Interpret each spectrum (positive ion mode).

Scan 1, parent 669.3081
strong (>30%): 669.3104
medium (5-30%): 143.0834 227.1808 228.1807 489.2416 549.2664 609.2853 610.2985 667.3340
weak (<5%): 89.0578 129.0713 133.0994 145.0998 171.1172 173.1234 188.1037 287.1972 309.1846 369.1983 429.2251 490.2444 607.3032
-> Tentative composition C31H50NaO14+. A better scan would help confirm this. RT = 5.7 min

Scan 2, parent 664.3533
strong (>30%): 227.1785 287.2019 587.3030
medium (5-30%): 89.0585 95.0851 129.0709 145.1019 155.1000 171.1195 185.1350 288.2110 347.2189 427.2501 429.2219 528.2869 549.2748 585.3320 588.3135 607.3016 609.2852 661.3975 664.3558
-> Tentative composition C31H54NO14+. Another ion of the same compound would help confirm this. RT = 5.7 min.
Peak formulas, by exact mass: 89.0585 C4H9O2+; 95.0851 C7H11+; 227.1785 C17H23+; 587.3030 C29H47O12+; 588.3135 C29H48O12+•; 664.3558 precursor

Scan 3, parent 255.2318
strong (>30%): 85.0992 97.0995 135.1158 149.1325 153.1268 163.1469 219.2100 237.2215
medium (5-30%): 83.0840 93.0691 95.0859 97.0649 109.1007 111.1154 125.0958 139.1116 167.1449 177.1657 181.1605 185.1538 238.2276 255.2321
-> Ion formula C16H31O2+; adduct and structure open. RT = 5.8 min

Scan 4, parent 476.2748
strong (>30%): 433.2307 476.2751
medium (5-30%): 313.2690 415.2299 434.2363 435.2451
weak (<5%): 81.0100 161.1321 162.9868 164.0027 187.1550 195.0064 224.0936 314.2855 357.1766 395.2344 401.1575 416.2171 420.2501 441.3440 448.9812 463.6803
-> Likely the lipid LPE 16:0 (C21H44NO7P, [M+Na]+). RT = 5.8 min

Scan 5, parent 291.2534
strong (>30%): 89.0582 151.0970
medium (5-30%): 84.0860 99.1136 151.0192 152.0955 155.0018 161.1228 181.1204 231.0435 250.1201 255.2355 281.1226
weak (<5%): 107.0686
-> Ion formula C16H35O4+; adduct and structure open. A better scan would help confirm this. RT = 5.8 min

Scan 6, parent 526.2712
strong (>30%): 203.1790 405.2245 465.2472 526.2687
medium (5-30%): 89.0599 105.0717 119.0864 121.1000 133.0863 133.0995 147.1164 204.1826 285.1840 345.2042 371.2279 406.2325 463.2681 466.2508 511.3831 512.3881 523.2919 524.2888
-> Low-mass fragments fit 147.1164 C11H15+. No formula scored well. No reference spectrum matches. RT = 5.8 min

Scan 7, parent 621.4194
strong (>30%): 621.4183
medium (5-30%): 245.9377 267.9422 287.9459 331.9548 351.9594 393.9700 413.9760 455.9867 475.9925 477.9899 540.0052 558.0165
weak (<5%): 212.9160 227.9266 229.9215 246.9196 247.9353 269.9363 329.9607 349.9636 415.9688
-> Tentative composition C30H62NaO11+. Another ion of the same compound would help confirm this. RT = 5.8 min

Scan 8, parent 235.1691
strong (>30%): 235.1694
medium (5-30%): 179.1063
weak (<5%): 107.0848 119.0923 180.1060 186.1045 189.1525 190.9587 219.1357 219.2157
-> Likely 3,5-Ditert-butyl-4-hydroxybenzaldehyde, CC(C)(C)c1cc(C=O)cc(C(C)(C)C)c1O (C15H22O2, [M+H]+). A better scan would help confirm this. RT = 5.9 min.
Peak formulas, by exact mass: 107.0848 C8H11+; 179.1063 C11H15O2+ (piece *c1cc(C=O)cc(C(C)(C)C)c1O); 235.1694 precursor
Possible structures for C15H22O2 [M+H]+ (probability): 3,5-Ditert-butyl-4-hydroxybenzaldehyde, CC(C)(C)c1cc(C=O)cc(C(C)(C)C)c1O (74%); 3,5-Di-tert-butylsalicylaldehyde, CC(C)(C)c1cc(C=O)c(O)c(C(C)(C)C)c1 (11%); not listed (15%)

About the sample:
Organism or sample type: Homo sapiens
Mass spectrometer: maXis impact HD
Preparation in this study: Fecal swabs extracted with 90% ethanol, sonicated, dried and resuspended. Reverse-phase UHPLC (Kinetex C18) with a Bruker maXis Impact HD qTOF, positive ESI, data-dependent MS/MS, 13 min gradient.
Extract: 90% ethanol-water
Method: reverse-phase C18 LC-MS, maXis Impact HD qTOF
Material: stool (fecal swab)
Title: American Gut Phase 1 - Metabolomics
MassIVE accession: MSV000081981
